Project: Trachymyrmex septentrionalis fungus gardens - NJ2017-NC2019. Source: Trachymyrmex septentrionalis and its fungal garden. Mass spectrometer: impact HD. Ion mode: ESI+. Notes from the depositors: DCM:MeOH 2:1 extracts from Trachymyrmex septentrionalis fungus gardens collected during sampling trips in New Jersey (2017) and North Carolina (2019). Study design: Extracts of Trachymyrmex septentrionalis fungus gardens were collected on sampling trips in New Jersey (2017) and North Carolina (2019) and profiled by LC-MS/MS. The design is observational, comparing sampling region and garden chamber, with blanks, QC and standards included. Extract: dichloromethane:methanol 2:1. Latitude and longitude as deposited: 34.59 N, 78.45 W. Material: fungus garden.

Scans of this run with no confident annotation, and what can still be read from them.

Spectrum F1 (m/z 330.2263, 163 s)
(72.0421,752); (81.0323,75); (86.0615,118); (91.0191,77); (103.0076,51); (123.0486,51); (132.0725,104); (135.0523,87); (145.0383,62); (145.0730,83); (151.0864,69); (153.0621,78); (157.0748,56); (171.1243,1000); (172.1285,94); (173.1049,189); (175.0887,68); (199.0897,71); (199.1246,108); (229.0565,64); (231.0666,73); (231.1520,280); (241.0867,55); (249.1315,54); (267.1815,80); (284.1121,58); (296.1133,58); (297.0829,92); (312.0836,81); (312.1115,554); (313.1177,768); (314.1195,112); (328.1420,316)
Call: Fragments with one fitting formula: 171.1243 C7H15N4O+, 151.0864 C8H11N2O+. No confident formula. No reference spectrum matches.

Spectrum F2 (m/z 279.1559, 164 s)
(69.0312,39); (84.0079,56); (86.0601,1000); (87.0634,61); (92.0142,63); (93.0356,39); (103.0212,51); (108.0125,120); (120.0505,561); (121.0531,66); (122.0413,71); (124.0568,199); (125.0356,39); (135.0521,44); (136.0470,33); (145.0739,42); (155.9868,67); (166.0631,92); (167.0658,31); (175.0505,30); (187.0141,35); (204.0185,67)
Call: Fragments with one fitting formula: 86.0601 C4H8NO+. No confident formula. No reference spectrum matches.

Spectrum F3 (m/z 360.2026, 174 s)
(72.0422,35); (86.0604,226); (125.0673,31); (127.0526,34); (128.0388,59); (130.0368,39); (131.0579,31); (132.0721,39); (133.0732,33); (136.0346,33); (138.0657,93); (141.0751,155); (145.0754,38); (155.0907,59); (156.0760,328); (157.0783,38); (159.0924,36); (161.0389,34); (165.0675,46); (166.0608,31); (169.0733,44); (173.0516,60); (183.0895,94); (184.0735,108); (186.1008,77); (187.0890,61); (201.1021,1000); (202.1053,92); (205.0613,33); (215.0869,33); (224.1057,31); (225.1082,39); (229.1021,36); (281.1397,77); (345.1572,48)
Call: Fragments with one fitting formula: 138.0657 C6H8N3O+, 86.0604 C4H8NO+. No confident formula. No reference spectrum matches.

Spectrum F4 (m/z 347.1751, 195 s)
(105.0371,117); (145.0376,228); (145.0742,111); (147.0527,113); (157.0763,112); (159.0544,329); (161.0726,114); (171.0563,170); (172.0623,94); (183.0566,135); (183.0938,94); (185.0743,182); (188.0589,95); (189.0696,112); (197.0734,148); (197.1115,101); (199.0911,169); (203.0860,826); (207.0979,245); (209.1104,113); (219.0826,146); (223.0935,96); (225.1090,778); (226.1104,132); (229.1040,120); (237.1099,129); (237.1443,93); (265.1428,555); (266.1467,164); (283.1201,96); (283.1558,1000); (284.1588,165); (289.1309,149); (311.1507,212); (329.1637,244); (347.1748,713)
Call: Precursor loses H2O to 329.1637. Fragments with one fitting formula: 172.0623 C8H6N5+, 157.0763 C10H9N2+. No confident formula. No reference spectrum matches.

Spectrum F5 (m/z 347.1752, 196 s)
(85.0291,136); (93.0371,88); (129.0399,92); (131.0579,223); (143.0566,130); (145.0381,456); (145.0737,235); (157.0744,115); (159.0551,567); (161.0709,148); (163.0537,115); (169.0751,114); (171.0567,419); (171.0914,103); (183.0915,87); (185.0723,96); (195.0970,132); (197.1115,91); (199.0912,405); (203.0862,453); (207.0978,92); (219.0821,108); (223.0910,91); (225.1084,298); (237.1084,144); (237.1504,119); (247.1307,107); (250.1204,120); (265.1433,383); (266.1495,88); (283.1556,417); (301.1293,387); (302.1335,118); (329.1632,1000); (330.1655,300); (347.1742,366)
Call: Precursor loses H2O to 329.1632. Fragments with one fitting formula: 171.0914 C11H11N2+. No confident formula. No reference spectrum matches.

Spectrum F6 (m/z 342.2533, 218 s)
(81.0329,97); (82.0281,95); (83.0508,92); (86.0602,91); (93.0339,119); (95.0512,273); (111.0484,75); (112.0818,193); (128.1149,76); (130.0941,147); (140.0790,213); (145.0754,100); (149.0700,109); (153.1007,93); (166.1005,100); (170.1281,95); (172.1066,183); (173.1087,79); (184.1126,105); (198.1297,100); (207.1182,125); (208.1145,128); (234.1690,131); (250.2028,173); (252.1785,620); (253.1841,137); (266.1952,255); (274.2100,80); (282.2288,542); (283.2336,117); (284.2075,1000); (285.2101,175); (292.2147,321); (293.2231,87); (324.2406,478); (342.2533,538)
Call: Fragments with one fitting formula: 93.0339 C6H5O+, 86.0602 C4H8NO+. No confident formula. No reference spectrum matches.

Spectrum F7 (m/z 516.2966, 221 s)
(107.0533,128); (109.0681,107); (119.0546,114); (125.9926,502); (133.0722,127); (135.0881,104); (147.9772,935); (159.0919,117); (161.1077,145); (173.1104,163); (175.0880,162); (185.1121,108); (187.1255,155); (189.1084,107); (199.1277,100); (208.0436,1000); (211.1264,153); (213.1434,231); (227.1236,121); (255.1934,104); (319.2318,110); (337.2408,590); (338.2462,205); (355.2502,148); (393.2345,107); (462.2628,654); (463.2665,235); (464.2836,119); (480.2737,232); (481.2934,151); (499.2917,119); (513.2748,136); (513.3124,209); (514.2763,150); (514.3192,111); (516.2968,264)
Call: Precursor loses 2 H2O to 480.2737, 3 H2O to 462.2628. Fragments with one fitting formula: 161.1077 C10H13N2+, 159.0919 C10H11N2+. No confident formula. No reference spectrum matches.

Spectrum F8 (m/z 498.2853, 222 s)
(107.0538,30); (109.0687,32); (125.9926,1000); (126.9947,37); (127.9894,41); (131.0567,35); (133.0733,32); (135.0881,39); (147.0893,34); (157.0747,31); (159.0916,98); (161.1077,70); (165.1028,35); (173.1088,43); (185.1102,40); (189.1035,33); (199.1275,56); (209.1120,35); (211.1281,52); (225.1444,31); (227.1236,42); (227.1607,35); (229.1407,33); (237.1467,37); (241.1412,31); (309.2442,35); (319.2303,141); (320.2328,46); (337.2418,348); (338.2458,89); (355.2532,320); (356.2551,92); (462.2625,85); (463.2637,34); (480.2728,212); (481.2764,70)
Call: Precursor loses H2O to 480.2728. Fragments with one fitting formula: 161.1077 C10H13N2+, 159.0916 C10H11N2+. No confident formula. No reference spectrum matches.

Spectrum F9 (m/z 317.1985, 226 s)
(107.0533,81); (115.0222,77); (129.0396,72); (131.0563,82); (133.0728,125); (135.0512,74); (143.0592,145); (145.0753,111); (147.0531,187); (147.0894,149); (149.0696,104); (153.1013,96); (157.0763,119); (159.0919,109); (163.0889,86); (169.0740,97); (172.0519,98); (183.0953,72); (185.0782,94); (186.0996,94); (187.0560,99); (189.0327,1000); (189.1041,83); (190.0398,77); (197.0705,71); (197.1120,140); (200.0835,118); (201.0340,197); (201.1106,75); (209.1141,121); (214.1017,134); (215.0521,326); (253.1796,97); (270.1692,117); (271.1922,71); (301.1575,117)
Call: Fragments with one fitting formula: 159.0919 C10H11N2+, 157.0763 C10H9N2+. No confident formula. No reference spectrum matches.

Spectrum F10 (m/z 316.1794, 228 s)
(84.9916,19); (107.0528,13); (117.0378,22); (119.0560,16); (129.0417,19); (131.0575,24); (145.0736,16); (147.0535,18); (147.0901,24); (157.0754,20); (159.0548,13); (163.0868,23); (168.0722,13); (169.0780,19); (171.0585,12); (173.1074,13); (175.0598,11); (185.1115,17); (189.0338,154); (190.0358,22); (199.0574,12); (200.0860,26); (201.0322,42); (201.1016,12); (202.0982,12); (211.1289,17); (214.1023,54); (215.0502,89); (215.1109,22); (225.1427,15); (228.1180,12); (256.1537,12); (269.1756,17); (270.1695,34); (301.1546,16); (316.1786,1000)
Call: Fragments with one fitting formula: 173.1074 C11H13N2+. No confident formula. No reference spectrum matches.

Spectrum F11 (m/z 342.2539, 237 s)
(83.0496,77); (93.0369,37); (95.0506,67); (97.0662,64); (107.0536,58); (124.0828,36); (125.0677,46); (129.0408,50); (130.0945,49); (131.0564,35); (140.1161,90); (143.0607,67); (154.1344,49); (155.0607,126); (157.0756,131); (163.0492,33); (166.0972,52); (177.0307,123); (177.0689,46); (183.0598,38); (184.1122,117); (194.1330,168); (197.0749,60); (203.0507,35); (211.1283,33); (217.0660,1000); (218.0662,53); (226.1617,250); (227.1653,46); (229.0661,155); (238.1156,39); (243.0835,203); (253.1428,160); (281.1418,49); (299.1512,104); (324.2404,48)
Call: Fragments with one fitting formula: 166.0972 C8H12N3O+, 157.0756 C10H9N2+, 155.0607 C10H7N2+, 143.0607 C9H7N2+, 83.0496 C5H7O+. No confident formula. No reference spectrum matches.

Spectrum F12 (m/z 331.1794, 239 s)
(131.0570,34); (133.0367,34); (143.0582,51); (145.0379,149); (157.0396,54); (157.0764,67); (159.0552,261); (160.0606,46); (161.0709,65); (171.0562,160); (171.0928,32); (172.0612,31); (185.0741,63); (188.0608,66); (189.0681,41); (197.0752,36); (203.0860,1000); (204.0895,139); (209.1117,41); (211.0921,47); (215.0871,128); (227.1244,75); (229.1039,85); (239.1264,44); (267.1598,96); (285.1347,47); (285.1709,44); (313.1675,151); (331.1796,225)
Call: Precursor loses H2O to 313.1675. Fragments with one fitting formula: 157.0764 C10H9N2+. Tentative formulas, best first: C15H28N2O4P+ (51% of fragment height). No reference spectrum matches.

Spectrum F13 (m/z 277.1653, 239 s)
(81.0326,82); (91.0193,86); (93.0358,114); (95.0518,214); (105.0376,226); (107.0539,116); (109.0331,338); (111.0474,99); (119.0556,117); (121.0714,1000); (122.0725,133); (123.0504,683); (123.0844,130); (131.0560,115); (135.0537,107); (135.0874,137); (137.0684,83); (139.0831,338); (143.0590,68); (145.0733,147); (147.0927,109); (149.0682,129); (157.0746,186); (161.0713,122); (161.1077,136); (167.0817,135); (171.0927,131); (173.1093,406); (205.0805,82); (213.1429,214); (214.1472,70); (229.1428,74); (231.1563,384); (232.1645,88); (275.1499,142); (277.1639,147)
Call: Fragments with one fitting formula: 167.0817 C8H11N2O2+, 161.1077 C10H13N2+. No confident formula. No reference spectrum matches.

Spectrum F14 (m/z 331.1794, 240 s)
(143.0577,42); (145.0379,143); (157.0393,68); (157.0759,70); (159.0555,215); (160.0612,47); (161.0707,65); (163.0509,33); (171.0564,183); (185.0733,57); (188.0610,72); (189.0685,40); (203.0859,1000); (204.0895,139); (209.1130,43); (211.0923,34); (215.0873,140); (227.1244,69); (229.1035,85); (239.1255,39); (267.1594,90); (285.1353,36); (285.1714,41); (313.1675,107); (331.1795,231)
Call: Precursor loses H2O to 313.1675. Fragments with one fitting formula: 157.0759 C10H9N2+, 157.0393 C9H5N2O+. No confident formula. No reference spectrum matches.

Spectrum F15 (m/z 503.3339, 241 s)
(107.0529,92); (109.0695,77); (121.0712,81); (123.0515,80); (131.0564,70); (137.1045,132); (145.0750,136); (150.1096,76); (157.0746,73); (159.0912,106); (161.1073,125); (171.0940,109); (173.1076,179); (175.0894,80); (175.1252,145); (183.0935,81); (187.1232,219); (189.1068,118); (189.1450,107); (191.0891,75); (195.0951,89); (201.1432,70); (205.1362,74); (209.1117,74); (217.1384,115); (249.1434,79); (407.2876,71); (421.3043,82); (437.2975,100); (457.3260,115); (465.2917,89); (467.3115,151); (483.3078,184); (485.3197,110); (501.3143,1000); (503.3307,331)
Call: Best ion formula, uncertain: C25H47N2O8+.

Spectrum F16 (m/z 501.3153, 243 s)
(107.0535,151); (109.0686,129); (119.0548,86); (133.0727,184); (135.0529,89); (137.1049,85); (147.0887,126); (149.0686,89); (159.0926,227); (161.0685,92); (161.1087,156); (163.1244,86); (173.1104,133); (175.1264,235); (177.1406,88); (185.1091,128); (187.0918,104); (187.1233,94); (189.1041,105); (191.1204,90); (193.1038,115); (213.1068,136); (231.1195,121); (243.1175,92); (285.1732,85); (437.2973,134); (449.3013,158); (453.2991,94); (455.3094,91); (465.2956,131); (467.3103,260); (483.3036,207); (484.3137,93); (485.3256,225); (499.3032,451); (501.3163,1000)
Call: Precursor loses H2O to 483.3036, CH2O2 to 455.3094, CH2O2 + H2O to 437.2973. No confident formula. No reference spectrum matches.
